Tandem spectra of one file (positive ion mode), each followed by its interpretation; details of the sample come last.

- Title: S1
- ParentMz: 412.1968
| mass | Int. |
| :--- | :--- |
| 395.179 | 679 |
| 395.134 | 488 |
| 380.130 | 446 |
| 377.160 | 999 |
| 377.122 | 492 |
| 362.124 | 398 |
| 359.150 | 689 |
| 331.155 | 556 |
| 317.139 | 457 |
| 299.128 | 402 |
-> Composition C20H30NO8+; not identified further. A better scan would help confirm this. Retention 5.3 min.
Fragment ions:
  299.128 C18H19O4+
  317.139 C18H21O5+ (C2H9NO3 lost)
  331.155 C19H23O5+ (CH7NO3 lost)
  359.150 C20H23O6+ (2 H2O + NH3 lost)
  377.160 C20H25O7+ (H2O + NH3 lost)

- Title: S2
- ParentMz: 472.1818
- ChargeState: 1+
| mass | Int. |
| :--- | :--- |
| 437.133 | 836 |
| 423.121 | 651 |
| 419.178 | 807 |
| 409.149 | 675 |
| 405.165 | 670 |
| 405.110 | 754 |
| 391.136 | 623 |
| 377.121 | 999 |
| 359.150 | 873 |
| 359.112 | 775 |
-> Composition C21H30NO11+; not identified further. Retention 5.3 min.
Fragment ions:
  359.112 C19H19O7+
  359.150 C20H23O6+
  409.149 C20H25O9+ (CH5NO2 lost)
  419.178 C18H29NO10+•

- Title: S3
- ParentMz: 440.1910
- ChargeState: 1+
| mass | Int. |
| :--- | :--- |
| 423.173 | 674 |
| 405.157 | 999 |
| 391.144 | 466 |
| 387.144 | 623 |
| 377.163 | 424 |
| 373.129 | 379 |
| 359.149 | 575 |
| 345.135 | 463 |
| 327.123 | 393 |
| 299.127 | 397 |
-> Ion formula probably C21H30NO9+. A better scan would help confirm this. Retention 5.0 min.
Fragment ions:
  299.127 C18H19O4+
  327.123 C19H19O5+
  359.149 C20H23O6+ (CH7NO3 lost)
  373.129 C20H21O7+ (CH9NO2 lost)
  387.144 C21H23O7+ (2 H2O + NH3 lost)

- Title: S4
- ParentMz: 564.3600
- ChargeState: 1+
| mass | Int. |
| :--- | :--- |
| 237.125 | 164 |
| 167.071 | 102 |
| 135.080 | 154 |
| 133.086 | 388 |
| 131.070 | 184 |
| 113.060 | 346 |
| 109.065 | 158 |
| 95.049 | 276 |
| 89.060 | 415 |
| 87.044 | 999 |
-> [M+NH4]+ of C24H50O13, probably dodecaethylene glycol, OCCOCCOCCOCCOCCOCCOCCOCCOCCOCCOCCOCCO. Retention 5.1 min.
Chance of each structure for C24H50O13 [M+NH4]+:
  0.85 dodecaethylene glycol, OCCOCCOCCOCCOCCOCCOCCOCCOCCOCCOCCOCCO
  0.15 not listed
Fragment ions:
  87.044 C4H7O2+
  89.060 C4H9O2+ (*CCOCCO)
  95.049 C6H7O+
  109.065 C7H9O+
  113.060 C6H9O2+
  131.070 C6H11O3+
  133.086 C6H13O3+ (*CCOCCOCCO)
  135.080 C9H11O+
  167.071 C9H11O3+

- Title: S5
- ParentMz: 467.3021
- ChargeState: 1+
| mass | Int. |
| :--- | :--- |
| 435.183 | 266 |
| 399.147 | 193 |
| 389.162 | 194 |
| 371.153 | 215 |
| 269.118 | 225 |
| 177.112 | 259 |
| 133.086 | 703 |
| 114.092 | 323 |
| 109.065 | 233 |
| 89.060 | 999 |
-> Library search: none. Formula: undetermined. By mass alone: 133.086 C6H13O3+, 114.092 C6H12NO+, 109.065 C7H9O+, 89.060 C4H9O2+. Possible markers: 133.086 (polyethylene glycol unit), 89.060 (polyethylene glycol unit). Retention 5.4 min.

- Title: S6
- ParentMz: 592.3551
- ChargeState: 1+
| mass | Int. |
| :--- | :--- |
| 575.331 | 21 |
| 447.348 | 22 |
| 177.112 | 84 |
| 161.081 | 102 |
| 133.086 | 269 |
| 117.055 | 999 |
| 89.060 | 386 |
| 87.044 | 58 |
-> [M+NH4]+ of C25H50O14, probably COC(=O)COCCOCCOCCOCCOCCOCCOCCOCCOCCOCCOCCO. Retention 5.1 min.
Chance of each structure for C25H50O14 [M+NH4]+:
  0.74 COC(=O)COCCOCCOCCOCCOCCOCCOCCOCCOCCOCCOCCO
  0.26 not listed
Fragment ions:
  87.044 C4H7O2+
  89.060 C4H9O2+ (*CCOCCO)
  117.055 C5H9O3+
  133.086 C6H13O3+ (*CCOCCOCCO)
  161.081 C7H13O4+
  177.112 C8H17O4+ (*CCOCCOCCOCCO)

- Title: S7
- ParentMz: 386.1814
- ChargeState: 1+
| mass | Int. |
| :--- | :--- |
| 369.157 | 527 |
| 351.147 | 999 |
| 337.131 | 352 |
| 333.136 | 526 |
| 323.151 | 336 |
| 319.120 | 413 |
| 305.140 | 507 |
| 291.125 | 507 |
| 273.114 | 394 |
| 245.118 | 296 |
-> Composition C18H28NO8+; not identified further. A better scan would help confirm this. Retention 5.0 min.

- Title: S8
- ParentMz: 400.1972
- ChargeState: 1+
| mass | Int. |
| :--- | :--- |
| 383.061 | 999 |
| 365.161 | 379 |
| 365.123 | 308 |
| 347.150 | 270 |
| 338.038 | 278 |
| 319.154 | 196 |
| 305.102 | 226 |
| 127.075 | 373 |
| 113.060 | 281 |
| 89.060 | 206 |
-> Ion C19H30NO8+, likely [M+NH4]+ of C19H26O8; structure open. A better scan would help confirm this. Retention 5.2 min.
Fragment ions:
  89.060 C4H9O2+
  113.060 C6H9O2+
  127.075 C7H11O2+
  305.102 C16H17O6+ (C3H13NO2 lost)
  319.154 C18H23O5+ (CH7NO3 lost)
  347.150 C19H23O6+ (2 H2O + NH3 lost)
  365.161 C19H25O7+ (H2O + NH3 lost)

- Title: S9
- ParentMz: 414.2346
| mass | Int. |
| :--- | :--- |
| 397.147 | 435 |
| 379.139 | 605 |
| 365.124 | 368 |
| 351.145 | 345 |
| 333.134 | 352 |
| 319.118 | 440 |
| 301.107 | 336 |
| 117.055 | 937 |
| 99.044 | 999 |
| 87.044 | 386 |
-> Composition C17H36NO10+; not identified further. A better scan would help confirm this. Some main peaks are unassigned, so the spectrum may be mixed. Retention 5.4 min.

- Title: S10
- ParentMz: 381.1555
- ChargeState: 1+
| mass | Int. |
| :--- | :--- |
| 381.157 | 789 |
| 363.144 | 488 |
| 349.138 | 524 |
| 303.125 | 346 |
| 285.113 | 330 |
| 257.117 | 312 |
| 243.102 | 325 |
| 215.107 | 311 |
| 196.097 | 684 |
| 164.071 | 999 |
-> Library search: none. Formula: undetermined. Losses from the precursor: H2O to 363.144. Retention 5.4 min.

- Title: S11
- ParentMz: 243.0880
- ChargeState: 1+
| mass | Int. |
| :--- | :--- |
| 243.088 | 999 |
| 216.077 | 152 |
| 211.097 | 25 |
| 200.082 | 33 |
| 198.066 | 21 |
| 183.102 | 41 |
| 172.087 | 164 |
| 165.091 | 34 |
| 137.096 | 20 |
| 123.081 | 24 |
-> Likely lumichrome, Cc1cc2nc3[nH]c(=O)[nH]c(=O)c3nc2cc1C or a close isomer (C12H10N4O2, [M+H]+). Retention 5.3 min.
Fragment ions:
  172.087 C10H10N3+ (C2HNO2 lost)
  198.066 C11H8N3O+ (CH3NO lost)
  200.082 C11H10N3O+ (HNCO lost)
  216.077 C11H10N3O2+ (HCN lost)
  243.088 C12H11N4O2+ (precursor)

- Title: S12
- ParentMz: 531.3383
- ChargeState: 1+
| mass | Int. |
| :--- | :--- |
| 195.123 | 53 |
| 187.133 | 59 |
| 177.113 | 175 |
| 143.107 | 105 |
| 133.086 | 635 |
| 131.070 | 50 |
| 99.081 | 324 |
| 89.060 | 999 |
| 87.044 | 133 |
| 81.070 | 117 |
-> Ion C24H51O12+, likely [M+H]+ of C24H50O12; structure open. Retention 5.2 min.
Chance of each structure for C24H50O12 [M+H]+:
  0.12 CCC(COCCOCCOCCO)(COCCOCCOCCO)COCCOCCOCCO
  0.05 OCCOCCOCCOCCOCCOCCCCC(O)COCCOCCOCCOCCO (in silico)
  0.83 not listed
Fragment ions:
  81.070 C6H9+
  87.044 C4H7O2+
  89.060 C4H9O2+
  99.081 C6H11O+
  131.070 C6H11O3+
  133.086 C6H13O3+
  143.107 C8H15O2+
  177.113 C8H17O4+
  187.133 C10H19O3+
  195.123 C8H19O5+

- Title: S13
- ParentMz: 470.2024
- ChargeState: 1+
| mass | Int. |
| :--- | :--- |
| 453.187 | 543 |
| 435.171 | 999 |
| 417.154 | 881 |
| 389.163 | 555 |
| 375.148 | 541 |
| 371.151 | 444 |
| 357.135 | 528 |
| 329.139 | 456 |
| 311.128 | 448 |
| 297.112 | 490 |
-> Composition C22H32NO10+; not identified further. A better scan would help confirm this. Retention 5.1 min.

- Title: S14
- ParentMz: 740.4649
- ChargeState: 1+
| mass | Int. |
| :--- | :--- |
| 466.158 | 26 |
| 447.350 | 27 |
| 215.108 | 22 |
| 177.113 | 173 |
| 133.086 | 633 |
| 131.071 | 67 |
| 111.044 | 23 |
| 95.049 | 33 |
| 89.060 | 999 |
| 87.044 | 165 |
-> [M+NH4]+ of C32H66O17, probably HO-PEG16-OH, OCCOCCOCCOCCOCCOCCOCCOCCOCCOCCOCCOCCOCCOCCOCCOCCO. Likely class: Organooxygen compounds. Retention 5.0 min.
Chance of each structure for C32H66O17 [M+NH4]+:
  0.83 HO-PEG16-OH, OCCOCCOCCOCCOCCOCCOCCOCCOCCOCCOCCOCCOCCOCCOCCOCCO
  0.17 not listed
Fragment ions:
  87.044 C4H7O2+
  89.060 C4H9O2+ (*CCOCCO)
  131.071 C6H11O3+
  133.086 C6H13O3+ (*CCOCCOCCO)
  177.113 C8H17O4+ (*CCOCCOCCOCCO)

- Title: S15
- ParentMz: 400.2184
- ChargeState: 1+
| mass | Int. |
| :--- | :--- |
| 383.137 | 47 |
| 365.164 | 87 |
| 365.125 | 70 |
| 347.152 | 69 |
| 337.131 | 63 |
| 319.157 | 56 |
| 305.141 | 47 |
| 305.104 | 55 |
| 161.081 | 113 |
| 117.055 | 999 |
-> [M+NH4]+ of C16H30O10; a weak lead is COC(=O)COCCOCCOCCOCCOCCOCC(=O)OC or something close to it. Retention 5.0 min.
Chance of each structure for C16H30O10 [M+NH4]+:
  0.07 COC(=O)COCCOCCOCCOCCOCCOCC(=O)OC
  0.07 O=C(O)CCOCCOCCOCCOCCOCCOCCC(=O)O
  0.86 not listed
Fragment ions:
  117.055 C5H9O3+
  161.081 C7H13O4+

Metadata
Organism listed for the study: Coral reef
Preparation in this study: Solid-phase extraction of dissolved organic matter from seawater incubations; LC-MS/MS on Q Exactive; feature-based molecular networking with MZmine2.
Run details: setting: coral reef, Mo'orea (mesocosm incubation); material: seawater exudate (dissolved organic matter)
Project: IIN - Coral Reef Metabolites Moorea
